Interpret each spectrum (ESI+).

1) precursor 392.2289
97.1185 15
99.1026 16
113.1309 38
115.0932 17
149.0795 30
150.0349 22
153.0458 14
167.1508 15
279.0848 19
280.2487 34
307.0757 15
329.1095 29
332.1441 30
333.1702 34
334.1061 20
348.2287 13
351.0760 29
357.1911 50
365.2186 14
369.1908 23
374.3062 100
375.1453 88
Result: Neutral losses: HCN to 365.2186, H2O + NH3 to 357.1911. Elutes at 2.1 min.

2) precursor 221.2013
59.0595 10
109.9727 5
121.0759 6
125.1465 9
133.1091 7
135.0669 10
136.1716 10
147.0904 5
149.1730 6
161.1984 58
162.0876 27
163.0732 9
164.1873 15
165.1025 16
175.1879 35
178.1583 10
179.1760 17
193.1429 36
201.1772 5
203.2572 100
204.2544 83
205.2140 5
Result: Fragments with one fitting formula: 121.0759 C7H9N2+. Elutes at 27.4 min.

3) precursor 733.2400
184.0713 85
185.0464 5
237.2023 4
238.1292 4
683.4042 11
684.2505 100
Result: No annotation. Elutes at 18.5 min.

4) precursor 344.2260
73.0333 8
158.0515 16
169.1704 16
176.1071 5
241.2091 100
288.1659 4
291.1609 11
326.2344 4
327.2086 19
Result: Tentative composition C18H34NO3S+. A better scan would help confirm this. Elutes at 7.0 min.

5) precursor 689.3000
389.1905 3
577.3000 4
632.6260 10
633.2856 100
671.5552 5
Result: Tentative formulas, best first: C39H50N2O3PS2+, score 0.20. Elutes at 9.5 min.

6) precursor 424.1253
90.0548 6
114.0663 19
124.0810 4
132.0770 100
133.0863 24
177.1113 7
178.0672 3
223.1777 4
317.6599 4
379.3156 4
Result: Fragments with one fitting formula: 133.0863 C6H13O3+, 114.0663 C4H8N3O+, 90.0548 C3H8NO2+. Possible markers: 133.0863 (polyethylene glycol unit). Elutes at 2.3 min.

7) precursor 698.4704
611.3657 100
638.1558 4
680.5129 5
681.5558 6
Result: Tentative formulas, best first: C45H65NO3P+, score 0.09. Elutes at 16.3 min.

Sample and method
Organism: Homo sapiens
Mass spectrometer: LTQ Velos ETD
Sample: method: lipidomics LC-MS/MS positive mode; material: cerebrospinal fluid; clinical group: reference population (no known metabolic disease)
Project: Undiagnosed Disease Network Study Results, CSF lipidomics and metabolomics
